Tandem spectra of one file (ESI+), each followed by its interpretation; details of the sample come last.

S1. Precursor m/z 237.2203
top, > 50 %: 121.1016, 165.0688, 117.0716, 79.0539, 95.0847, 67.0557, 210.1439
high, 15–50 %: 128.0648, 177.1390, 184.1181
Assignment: Tentative composition C16H29O+. Much of the strong signal is not assigned to this ion. It comes off at 9.5 min. Collision energy 15.

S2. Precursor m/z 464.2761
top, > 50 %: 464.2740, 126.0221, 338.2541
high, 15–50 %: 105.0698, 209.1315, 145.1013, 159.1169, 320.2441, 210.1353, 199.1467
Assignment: Formula: undetermined. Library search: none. It comes off at 7.4 min. Collision energy 15.

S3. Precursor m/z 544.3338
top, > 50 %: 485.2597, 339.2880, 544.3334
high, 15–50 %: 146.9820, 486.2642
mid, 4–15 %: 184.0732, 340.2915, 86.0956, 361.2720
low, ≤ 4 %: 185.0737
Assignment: The ion is C26H52NNaO7P+. It comes off at 9.0 min. Collision energy 15.

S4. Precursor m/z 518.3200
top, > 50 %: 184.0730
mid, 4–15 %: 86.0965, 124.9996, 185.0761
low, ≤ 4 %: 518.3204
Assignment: C26H49NO7P+; most likely C26H48NO7P as [M+H]+. No structure assigned. Confidence 0.77. It comes off at 8.3 min. Collision energy 15.
Peak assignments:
  518.3204 C26H49NO7P+ precursor
  184.0730 C5H15NO4P+
  124.9996 C2H6O4P+
  86.0965 C5H12N+

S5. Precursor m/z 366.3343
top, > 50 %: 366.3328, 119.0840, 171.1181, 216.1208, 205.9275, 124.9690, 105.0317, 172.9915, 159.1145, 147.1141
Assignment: Formula: undetermined. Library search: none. It comes off at 8.3 min. Collision energy 15.

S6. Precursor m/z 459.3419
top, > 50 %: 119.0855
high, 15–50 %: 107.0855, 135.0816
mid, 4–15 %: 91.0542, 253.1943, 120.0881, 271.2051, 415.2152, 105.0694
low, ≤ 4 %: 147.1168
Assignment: Formula candidates: C29H47O4+ 0.15. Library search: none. It comes off at 8.1 min. Collision energy 15.

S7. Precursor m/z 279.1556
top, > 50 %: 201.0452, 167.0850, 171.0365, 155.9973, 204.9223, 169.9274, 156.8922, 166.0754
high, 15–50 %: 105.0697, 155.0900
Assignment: Formula: undetermined. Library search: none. It comes off at 7.6 min. Collision energy 15.

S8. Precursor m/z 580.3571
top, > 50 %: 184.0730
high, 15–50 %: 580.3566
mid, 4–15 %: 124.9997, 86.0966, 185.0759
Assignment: C28H55NO9P+; most likely C28H54NO9P as [M+H]+. No structure assigned. Class: Glycerophospholipids. Confidence 0.93. It comes off at 9.1 min. Collision energy 15.
Peak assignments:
  580.3566 C28H55NO9P+ precursor
  184.0730 C5H15NO4P+
  124.9997 C2H6O4P+
  86.0966 C5H12N+

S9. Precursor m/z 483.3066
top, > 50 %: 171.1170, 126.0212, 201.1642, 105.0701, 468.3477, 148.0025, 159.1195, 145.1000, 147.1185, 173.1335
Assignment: Tentative composition C30H43O5+. This ion alone may not settle the call. Much of the strong signal is not assigned to this ion. It comes off at 7.8 min. Collision energy 15.

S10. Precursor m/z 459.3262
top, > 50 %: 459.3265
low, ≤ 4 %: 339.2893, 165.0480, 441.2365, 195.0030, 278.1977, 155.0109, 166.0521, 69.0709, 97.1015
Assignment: Formula: undetermined. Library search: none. The spectrum may be mixed. It comes off at 9.0 min. Collision energy 15.

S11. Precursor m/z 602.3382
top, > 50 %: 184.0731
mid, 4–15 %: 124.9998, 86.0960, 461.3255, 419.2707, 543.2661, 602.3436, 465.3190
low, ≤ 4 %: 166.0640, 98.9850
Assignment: The ion is C28H54NNaO9P+. Class: Glycerophospholipids. A better scan would help confirm this. Confidence 0.95. It comes off at 9.2 min. Collision energy 15.
Peak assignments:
  602.3436 C28H54NNaO9P+ precursor
  543.2661 C25H45NaO9P+ (loss of C3H9N)
  419.2707 C25H40O3P+ (loss of C3H14NNaO6)
  86.0960 C5H12N+

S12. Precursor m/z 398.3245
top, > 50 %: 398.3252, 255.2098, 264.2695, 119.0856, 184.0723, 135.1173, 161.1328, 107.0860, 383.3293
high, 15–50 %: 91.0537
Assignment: Formula candidates: C23H44NO4+ 0.75. The first would be C23H43NO4 as [M+H]+. Under C23H44NO4+: peaks explained: 264.2695 C18H34N+, 161.1328 C12H17+, 135.1173 C10H15+, 119.0856 C9H11+, 107.0860 C8H11+, 91.0537 C7H7+. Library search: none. It comes off at 8.1 min. Collision energy 15.

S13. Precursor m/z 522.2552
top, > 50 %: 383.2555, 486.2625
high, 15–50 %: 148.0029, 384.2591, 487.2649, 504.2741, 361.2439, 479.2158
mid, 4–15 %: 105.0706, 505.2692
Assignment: The ion is C25H42NNaO7P+. This ion alone may not settle the call. It comes off at 8.2 min. Collision energy 15.

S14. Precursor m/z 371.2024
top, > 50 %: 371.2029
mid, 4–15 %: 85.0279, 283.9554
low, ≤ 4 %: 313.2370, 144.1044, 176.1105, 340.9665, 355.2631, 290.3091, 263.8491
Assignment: Formula: undetermined. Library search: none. It comes off at 8.0 min. Collision energy 15.

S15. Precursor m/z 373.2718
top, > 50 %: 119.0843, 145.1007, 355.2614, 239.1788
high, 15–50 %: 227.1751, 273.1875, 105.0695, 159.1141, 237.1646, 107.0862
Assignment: The ion is C24H37O3+. It comes off at 7.7 min. Collision energy 15.

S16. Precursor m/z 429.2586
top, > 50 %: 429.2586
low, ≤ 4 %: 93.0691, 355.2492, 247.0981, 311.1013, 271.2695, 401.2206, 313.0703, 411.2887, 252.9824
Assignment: Tentative composition C24H38NaO5+. This spectrum alone may not be enough to confirm it. It comes off at 7.3 min. Collision energy 15.

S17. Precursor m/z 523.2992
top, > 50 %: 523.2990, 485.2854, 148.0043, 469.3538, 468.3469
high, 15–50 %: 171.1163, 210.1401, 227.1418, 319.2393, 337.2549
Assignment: The ion is C30H44NaO6+. This ion alone may not settle the call. Much of the strong signal is not assigned to this ion. It comes off at 7.8 min. Collision energy 15.

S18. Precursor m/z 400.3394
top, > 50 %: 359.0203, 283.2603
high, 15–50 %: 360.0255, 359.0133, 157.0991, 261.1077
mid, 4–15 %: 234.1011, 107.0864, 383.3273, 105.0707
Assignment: Tentative composition C23H46NO4+. Much of the strong signal is not assigned to this ion. It comes off at 8.4 min. Collision energy 15.

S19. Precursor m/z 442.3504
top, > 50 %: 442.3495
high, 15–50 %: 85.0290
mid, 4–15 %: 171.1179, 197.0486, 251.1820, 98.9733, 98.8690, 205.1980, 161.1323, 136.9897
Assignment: Tentative composition C25H48NO5+. A better scan would help confirm this. It comes off at 8.1 min. Collision energy 15.

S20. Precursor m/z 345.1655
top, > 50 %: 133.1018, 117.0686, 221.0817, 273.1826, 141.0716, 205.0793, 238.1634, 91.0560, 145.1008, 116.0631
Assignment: Tentative composition C18H26NaO5+. It comes off at 8.2 min. Collision energy 15.

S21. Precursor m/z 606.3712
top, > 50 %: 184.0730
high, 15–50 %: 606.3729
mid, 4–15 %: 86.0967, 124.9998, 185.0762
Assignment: Tentatively the lipid PC 22:2;O (C30H56NO9P, [M+H]+). Confidence 0.56. It comes off at 9.3 min. Collision energy 15.
Peak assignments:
  606.3729 C30H57NO9P+ precursor
  184.0730 C5H15NO4P+
  124.9998 C2H6O4P+
  86.0967 C5H12N+

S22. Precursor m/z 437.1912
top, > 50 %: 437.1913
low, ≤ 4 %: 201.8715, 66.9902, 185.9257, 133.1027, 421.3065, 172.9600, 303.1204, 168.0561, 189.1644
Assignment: Tentative composition C24H30NaO6+. A better scan would help confirm this. It comes off at 8.1 min. Collision energy 15.

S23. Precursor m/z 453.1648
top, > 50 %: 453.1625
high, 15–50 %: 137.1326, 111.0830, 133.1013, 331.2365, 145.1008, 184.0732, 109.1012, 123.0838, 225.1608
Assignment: Formula: undetermined. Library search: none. It comes off at 8.1 min. Collision energy 15.

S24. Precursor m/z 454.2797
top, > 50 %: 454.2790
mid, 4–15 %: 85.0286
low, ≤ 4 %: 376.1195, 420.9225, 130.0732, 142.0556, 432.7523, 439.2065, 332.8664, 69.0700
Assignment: Formula: undetermined. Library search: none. It comes off at 8.7 min. Collision energy 15.

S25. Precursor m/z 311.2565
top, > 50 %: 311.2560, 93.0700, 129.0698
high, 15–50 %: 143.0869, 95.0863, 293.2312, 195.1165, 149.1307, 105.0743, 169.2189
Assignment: Tentative composition C19H35O3+. Much of the strong signal is not assigned to this ion. It comes off at 9.5 min. Collision energy 15.

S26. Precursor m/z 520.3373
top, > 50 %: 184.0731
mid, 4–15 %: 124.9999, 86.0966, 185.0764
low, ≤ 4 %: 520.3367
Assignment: Likely the lipid LPC 18:2 (C26H50NO7P, [M+H]+). Confidence 0.84. It comes off at 8.6 min. Collision energy 15.
Peak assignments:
  520.3367 C26H51NO7P+ precursor
  184.0731 C5H15NO4P+
  124.9999 C2H6O4P+
  86.0966 C5H12N+

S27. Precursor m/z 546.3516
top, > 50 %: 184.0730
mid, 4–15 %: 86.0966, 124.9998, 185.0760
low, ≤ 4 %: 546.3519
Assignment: Likely the lipid LPC 20:3 (C28H52NO7P, [M+H]+). Confidence 0.71. It comes off at 8.8 min. Collision energy 15.
Peak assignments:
  546.3519 C28H53NO7P+ precursor
  184.0730 C5H15NO4P+
  124.9998 C2H6O4P+
  86.0966 C5H12N+

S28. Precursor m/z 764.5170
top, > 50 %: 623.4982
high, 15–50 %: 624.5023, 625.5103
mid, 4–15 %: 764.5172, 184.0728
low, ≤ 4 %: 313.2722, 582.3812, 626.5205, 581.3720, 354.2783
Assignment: The ion is C43H75NO8P+. It comes off at 9.5 min. Collision energy 15.

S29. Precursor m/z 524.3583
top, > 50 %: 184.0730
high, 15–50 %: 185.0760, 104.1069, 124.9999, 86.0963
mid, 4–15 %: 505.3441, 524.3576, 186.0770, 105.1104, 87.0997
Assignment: The ion is C26H53NO7P+. Class: Glycerophospholipids. What was isolated is the M+2 isotope of that ion. Confidence 0.90. It comes off at 9.0 min. Collision energy 15.

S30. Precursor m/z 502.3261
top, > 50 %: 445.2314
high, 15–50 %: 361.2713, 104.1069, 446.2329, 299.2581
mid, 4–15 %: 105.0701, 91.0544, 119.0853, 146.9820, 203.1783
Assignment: Tentative composition C26H49NO6P+. This ion alone may not settle the call. Much of the strong signal is not assigned to this ion. The spectrum may be mixed. It comes off at 8.6 min. Collision energy 15.

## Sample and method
Mass spectrometer: Waters SYNAPT G2-S
